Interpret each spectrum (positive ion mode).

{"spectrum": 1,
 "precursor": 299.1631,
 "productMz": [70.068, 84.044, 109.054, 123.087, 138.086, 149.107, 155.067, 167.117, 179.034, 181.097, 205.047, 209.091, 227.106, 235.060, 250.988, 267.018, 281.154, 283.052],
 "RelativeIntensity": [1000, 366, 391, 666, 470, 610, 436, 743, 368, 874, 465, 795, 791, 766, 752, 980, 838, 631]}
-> Mass differences fit H2O to 281.154. Retention time: 5.3 min.

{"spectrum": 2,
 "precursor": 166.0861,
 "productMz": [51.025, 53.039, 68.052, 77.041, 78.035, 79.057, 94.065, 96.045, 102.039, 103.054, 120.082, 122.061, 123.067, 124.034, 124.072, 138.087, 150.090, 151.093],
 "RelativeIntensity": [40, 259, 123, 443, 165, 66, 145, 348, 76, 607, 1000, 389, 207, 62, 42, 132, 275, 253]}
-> C9H12NO2+; most likely C9H11NO2 as [M+H]+. No structure assigned. Retention time: 5.3 min.
Peak assignments: m/z 122.061 C7H8NO+ (C2H4O lost); m/z 120.082 C8H10N+ (CH2O2 lost); m/z 103.054 C8H7+ (CH5NO2 lost); m/z 96.045 C5H6NO+ (C4H6O lost); m/z 94.065 C6H8N+ (C3H4O2 lost); m/z 78.035 C5H4N+ (C4H8O2 lost); m/z 53.039 C4H5+
Candidates for C9H11NO2 [M+H]+, with the chance of each: Phenylalanine, NC(Cc1ccccc1)C(=O)O (0.44); none of these (0.56)

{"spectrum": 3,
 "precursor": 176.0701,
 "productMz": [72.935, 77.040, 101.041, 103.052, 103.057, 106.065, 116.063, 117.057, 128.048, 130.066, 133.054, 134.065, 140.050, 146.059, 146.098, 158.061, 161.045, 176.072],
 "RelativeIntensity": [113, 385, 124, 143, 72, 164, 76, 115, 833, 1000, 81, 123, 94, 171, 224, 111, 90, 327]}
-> C10H10NO2+; most likely C10H9NO2 as [M+H]+. No structure assigned. Much of the strong signal is not assigned to this ion. Retention time: 5.3 min.

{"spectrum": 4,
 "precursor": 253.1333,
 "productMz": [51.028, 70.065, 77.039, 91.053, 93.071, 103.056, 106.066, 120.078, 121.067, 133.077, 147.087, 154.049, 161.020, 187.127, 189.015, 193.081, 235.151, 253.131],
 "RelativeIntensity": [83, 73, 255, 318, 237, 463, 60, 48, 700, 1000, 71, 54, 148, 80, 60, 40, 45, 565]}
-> Small ions: 106.066 C7H8N+, 77.039 C6H5+, 70.065 C4H8N+. Retention time: 5.3 min.

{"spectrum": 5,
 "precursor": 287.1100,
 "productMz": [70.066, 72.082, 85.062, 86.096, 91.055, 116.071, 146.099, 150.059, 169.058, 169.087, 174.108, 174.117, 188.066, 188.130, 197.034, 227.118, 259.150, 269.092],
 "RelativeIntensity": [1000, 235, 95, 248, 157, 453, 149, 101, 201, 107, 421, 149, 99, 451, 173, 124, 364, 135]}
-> Small ions: 116.071 C5H10NO2+, 91.055 C7H7+, 86.096 C5H12N+, 70.066 C4H8N+. Commonly read as 91.055 (benzyl or tropylium), 86.096 (leucine or isoleucine immonium), 70.066 (proline immonium), though other structures fit. Retention time: 5.3 min.

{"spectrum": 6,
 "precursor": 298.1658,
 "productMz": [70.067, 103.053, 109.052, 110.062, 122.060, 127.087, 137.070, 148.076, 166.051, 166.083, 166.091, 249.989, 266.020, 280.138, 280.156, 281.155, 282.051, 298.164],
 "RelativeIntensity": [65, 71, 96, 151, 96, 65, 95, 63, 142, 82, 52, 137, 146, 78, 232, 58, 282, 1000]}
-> Mass differences fit H2O to 280.156. Retention time: 5.3 min.

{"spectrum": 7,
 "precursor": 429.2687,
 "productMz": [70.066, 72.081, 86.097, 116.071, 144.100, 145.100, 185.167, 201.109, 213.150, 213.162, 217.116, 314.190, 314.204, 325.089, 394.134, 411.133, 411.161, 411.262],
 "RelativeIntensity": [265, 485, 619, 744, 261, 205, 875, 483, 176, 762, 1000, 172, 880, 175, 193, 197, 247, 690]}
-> Small ions: 116.071 C5H10NO2+, 86.097 C5H12N+, 72.081 C4H10N+, 70.066 C4H8N+. Commonly read as 86.097 (leucine or isoleucine immonium), 70.066 (proline immonium), though other structures fit. Retention time: 5.3 min.

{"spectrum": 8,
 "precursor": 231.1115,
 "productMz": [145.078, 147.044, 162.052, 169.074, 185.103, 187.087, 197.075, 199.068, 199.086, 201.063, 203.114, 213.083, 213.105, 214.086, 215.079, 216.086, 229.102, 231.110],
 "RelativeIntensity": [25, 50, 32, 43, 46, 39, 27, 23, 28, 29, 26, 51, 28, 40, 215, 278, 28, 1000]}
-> Mass differences fit NH3 to 214.086, CH4O to 199.086. Retention time: 5.3 min.

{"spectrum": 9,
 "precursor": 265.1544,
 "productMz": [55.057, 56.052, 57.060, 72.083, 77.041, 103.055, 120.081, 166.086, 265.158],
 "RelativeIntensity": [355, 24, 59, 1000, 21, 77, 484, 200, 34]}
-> Tentative composition C14H21N2O3+. This spectrum alone may not be enough to confirm it. Much of the strong signal is not assigned to this ion. Retention time: 5.3 min.

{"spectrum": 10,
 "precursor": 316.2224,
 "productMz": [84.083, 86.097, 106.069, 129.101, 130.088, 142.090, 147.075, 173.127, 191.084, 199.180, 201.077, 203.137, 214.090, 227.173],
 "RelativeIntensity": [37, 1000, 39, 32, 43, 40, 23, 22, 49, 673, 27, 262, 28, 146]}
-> Tentative composition C15H30N3O4+. This spectrum alone may not be enough to confirm it. Retention time: 5.3 min.
Peak assignments: m/z 199.180 C11H23N2O+; m/z 86.097 C5H12N+

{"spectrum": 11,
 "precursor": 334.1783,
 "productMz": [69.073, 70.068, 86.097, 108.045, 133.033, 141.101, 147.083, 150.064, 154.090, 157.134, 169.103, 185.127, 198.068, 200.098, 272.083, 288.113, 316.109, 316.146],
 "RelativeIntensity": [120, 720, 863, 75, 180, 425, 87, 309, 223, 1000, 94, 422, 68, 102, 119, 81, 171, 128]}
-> Small ions: 86.097 C5H12N+. Commonly read as 86.097 (leucine or isoleucine immonium), though other structures fit. Retention time: 5.3 min.

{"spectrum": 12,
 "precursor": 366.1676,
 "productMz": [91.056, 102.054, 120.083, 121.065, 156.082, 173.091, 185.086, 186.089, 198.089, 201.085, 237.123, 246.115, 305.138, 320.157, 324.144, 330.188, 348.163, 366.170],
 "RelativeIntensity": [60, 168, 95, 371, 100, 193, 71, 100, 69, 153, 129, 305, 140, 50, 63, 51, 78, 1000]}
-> Small ions: 156.082 C11H10N+, 102.054 C4H8NO2+. Retention time: 5.3 min.

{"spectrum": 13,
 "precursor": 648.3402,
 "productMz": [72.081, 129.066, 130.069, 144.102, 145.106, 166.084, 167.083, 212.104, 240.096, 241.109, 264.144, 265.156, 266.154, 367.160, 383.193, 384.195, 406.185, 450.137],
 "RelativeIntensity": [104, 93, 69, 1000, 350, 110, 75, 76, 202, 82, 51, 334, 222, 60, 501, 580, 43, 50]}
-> Small ions: 129.066 C5H9N2O2+, 72.081 C4H10N+. Retention time: 5.3 min.

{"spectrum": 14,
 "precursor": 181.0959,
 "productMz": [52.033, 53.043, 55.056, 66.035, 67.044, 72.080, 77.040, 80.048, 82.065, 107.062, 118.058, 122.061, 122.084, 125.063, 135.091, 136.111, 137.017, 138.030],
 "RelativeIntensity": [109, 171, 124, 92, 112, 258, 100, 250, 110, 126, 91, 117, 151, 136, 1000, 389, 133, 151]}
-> Tentative composition C9H13N2O2+. May be an in-source fragment. Retention time: 5.3 min.
Peak assignments: m/z 135.091 C8H11N2+ (CH2O2 lost); m/z 122.084 C7H10N2+•; m/z 122.061 C7H8NO+ (C2H5NO lost); m/z 107.062 C6H7N2+ (C3H6O2 lost); m/z 82.065 C5H8N+ (C4H5NO2 lost); m/z 72.080 C4H10N+; m/z 66.035 C4H4N+

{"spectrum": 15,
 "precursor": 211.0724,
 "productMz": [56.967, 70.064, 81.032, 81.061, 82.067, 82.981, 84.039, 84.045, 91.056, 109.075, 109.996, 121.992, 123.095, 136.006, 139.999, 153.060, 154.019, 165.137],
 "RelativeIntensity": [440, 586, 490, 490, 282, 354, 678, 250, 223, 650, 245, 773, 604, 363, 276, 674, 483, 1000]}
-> Small ions: 84.045 C4H6NO+. Commonly read as 84.045 (glutamate or glutamine fragment), though other structures fit. Retention time: 5.3 min.

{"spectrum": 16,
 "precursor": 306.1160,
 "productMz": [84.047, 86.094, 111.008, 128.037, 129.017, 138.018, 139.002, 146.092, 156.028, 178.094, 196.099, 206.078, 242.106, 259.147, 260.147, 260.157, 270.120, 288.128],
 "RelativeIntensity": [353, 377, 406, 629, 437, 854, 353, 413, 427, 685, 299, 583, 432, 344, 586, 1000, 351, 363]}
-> Tentative composition C12H20NO8+. This spectrum alone may not be enough to confirm it. Much of the strong signal is not assigned to this ion. Retention time: 5.3 min.

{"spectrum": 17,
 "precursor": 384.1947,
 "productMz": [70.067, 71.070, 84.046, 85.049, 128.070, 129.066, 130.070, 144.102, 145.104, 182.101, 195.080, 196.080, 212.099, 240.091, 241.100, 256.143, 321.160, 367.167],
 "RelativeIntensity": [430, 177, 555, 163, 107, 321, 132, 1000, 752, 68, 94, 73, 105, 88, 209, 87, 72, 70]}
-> The ion is C17H27N4O6+. The selected precursor is its M+1 isotope peak. Retention time: 5.3 min.

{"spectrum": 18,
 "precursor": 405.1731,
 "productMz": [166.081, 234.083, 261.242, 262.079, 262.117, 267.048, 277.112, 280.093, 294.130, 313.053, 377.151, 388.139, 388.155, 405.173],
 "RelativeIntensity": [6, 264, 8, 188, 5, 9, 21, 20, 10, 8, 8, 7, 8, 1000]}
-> C17H26N4NaO6+; most likely C17H26N4O6 as [M+Na]+. No structure assigned. Class: Carboxylic acids and derivatives. Another ion of the same compound would help confirm this. Retention time: 5.3 min.
Peak assignments: m/z 405.173 C17H26N4NaO6+ precursor; m/z 277.112 C7H18N4NaO6+; m/z 262.079 C10H13N3NaO4+

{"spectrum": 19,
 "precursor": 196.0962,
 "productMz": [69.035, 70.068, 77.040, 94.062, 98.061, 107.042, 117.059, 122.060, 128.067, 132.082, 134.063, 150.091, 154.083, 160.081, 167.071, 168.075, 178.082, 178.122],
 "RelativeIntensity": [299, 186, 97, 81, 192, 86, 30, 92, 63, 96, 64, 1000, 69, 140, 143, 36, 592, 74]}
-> C10H14NO3+; most likely C10H13NO3 as [M+H]+. No structure assigned. Retention time: 5.3 min.
Peak assignments: m/z 167.071 C9H11O3+ (CH3N lost); m/z 150.091 C9H12NO+ (CH2O2 lost); m/z 132.082 C9H10N+ (CH2O2 + H2O lost); m/z 122.060 C7H8NO+ (C3H6O2 lost); m/z 98.061 C5H8NO+ (C5H6O2 lost); m/z 77.040 C6H5+; m/z 69.035 C4H5O+

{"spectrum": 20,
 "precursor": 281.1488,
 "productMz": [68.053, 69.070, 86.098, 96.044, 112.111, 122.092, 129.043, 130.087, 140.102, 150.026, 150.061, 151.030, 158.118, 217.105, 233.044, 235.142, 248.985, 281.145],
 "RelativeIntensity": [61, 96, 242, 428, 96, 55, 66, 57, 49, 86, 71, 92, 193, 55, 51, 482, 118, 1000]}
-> Small ions: 86.098 C5H12N+, 69.070 C5H9+. Commonly read as 86.098 (leucine or isoleucine immonium), though other structures fit. Retention time: 5.3 min.

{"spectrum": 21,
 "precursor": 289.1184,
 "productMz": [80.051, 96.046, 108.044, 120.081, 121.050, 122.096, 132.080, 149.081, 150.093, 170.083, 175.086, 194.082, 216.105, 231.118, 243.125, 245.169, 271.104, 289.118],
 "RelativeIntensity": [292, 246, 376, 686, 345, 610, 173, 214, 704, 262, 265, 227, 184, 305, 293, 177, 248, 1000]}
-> Tentative composition C15H17N2O4+. Retention time: 5.3 min.

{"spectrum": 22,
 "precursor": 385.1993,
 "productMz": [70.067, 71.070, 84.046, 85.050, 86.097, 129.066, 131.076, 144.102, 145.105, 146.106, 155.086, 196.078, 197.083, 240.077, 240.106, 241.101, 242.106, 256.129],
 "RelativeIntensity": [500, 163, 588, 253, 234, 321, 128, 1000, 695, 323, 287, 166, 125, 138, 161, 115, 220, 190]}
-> Small ions: 155.086 C12H11+, 86.097 C5H12N+, 84.046 C4H6NO+. Commonly read as 86.097 (leucine or isoleucine immonium), 84.046 (glutamate or glutamine fragment), though other structures fit. Retention time: 5.3 min.

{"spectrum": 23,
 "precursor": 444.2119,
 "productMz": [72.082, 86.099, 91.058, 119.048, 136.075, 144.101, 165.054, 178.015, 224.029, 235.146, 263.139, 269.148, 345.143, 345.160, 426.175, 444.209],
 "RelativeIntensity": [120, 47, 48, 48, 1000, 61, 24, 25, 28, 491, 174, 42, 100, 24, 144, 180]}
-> Tentatively Val-Tyr-Tyr, CC(C)C(N)C(=O)NC(Cc1ccc(O)cc1)C(=O)NC(Cc1ccc(O)cc1)C(=O)O or a related isomer (C23H29N3O6, [M+H]+). Class: Polypeptides. Retention time: 5.3 min.
Peak assignments: m/z 444.209 C23H30N3O6+ precursor; m/z 263.139 C14H19N2O3+; m/z 235.146 C13H19N2O2+; m/z 136.075 C8H10NO+
Candidates for C23H29N3O6 [M+H]+, with the chance of each: Val-Tyr-Tyr, CC(C)C(N)C(=O)NC(Cc1ccc(O)cc1)C(=O)NC(Cc1ccc(O)cc1)C(=O)O (0.53); Tyr-Val-Tyr, CC(C)C(NC(=O)C(N)Cc1ccc(O)cc1)C(=O)NC(Cc1ccc(O)cc1)C(=O)O (0.05); none of these (0.42)

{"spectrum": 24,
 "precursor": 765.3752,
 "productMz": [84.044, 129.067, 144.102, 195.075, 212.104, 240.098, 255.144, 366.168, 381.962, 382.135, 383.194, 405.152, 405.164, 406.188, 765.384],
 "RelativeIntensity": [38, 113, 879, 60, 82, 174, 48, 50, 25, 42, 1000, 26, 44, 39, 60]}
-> C34H53N8O12+; most likely C17H26N4O6 as [2M+H]+. No structure assigned. Another ion of the same compound would help confirm this. Retention time: 5.3 min.
Peak assignments: m/z 765.384 C34H53N8O12+ precursor; m/z 212.104 C9H14N3O3+; m/z 144.102 C7H14NO2+

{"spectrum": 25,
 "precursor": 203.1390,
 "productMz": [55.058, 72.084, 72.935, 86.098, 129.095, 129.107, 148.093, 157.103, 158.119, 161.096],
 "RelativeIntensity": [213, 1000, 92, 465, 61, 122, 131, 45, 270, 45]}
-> Tentative composition C9H19N2O3+. This spectrum alone may not be enough to confirm it. Much of the strong signal is not assigned to this ion. Retention time: 5.3 min.

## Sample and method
Source given for the study: vinegar
Instrument: Agilent 5977B,  TripleTOF5600
Material: commercial vinegar
Dataset: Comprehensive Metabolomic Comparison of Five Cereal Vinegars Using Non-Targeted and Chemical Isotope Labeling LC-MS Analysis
Keywords: GC-MS, LC-MS
